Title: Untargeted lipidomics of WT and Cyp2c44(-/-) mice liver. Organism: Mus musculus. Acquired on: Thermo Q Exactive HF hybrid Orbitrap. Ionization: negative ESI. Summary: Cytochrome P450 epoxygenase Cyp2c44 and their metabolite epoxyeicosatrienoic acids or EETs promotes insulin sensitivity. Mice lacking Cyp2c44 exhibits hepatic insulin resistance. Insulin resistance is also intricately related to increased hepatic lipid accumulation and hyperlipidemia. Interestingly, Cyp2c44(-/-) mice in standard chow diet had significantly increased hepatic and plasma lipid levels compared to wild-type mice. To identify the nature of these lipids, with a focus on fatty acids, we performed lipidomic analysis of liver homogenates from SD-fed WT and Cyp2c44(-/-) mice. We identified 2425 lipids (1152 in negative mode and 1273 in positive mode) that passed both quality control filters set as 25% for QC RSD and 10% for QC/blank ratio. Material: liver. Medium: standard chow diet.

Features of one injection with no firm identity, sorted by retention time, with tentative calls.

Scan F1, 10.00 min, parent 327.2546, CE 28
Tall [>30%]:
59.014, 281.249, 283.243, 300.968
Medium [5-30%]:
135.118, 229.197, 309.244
Ion formula C19H35O4-; adduct and structure open. The spectrum may be mixed.

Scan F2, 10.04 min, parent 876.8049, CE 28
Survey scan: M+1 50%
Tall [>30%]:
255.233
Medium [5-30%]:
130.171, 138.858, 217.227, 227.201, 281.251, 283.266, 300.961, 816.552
Best ion formula, uncertain: C55H106NO6-.

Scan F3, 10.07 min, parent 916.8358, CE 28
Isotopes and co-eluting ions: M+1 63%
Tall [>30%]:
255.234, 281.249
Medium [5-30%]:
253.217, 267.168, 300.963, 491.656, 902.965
Best ion formula, uncertain: C58H110NO6-.
Peak assignments: 253.217 C16H29O2- | 255.234 C16H31O2- | 281.249 C18H33O2-

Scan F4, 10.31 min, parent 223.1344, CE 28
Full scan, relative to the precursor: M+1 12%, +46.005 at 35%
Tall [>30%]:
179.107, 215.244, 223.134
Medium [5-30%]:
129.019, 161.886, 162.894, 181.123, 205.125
Ion formula C13H19O3-; adduct and structure open. This scan alone may not settle the call.

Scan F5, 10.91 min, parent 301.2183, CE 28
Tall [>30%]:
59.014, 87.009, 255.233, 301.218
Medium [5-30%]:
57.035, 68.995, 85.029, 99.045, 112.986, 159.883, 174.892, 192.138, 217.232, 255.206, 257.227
Ion formula C20H29O2-; adduct and structure open. Possibly formed in the source. The spectrum may be mixed.

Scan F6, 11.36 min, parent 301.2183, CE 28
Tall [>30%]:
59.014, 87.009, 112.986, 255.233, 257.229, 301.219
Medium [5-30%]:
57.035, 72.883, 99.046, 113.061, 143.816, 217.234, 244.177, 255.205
Ion formula C20H29O2-; adduct and structure open. The spectrum may be mixed.

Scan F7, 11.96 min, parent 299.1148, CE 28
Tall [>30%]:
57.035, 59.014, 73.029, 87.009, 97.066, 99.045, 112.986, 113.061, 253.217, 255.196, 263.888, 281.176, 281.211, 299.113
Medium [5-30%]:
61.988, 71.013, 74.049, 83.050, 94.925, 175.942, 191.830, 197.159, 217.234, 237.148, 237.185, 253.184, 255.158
Best ion formula, uncertain: C14H19O7-. This spectrum alone may not be enough to confirm it. The spectrum may be mixed.

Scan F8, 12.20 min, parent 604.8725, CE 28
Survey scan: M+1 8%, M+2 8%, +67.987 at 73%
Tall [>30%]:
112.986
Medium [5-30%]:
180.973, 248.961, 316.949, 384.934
Reads as inorganic or metal-containing ion.

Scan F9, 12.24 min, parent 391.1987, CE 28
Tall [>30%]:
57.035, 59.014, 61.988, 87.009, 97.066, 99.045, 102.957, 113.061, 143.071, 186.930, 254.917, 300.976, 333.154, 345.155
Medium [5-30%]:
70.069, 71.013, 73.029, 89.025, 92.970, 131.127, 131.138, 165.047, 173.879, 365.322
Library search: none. No confident formula. Small ions: 143.071 C7H11O3-, 113.061 C6H9O2-, 99.045 C5H7O2-, 97.066 C6H9O-, 89.025 C3H5O3-, 87.009 C3H3O3-, 73.029 C3H5O2-, 59.014 C2H3O2-, 57.035 C3H5O-. The spectrum may be mixed.

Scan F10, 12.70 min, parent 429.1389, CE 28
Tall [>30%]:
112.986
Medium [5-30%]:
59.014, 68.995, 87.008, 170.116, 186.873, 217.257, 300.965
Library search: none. No confident formula. Small ions: 87.008 C3H3O3-, 59.014 C2H3O2-. The spectrum may be mixed.

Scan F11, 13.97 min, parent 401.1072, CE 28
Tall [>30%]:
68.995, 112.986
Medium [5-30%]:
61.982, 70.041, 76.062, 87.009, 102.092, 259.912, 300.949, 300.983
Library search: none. No confident formula. Small ions: 87.009 C3H3O3-, 70.041 C2H4N3-. The spectrum may be mixed.

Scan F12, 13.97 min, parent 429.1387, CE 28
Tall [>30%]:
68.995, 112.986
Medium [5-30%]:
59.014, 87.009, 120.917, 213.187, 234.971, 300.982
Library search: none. No confident formula. Small ions: 87.009 C3H3O3-, 59.014 C2H3O2-. The spectrum may be mixed.

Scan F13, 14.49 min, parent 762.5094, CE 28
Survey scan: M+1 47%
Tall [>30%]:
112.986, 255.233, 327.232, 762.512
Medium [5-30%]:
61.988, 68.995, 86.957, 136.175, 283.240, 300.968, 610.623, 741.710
Best ion formula, uncertain: C43H73NO8P-. This scan alone may not settle the call.
Peak assignments: 255.233 C16H31O2- | 762.512 C43H73NO8P- (precursor)

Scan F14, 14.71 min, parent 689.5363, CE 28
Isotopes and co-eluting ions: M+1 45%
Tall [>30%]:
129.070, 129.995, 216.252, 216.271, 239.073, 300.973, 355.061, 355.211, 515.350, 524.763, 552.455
Best ion formula, uncertain: C42H73O7-. Much of the strong signal is not assigned to this ion.

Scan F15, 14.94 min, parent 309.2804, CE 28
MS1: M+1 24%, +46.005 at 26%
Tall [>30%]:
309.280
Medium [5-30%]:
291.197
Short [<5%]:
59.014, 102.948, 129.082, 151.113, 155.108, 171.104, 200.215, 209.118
Best ion formula, uncertain: C20H37O2-.

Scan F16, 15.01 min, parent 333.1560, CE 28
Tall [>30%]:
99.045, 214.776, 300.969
Best ion formula, uncertain: C15H25O8-. The spectrum may be mixed.
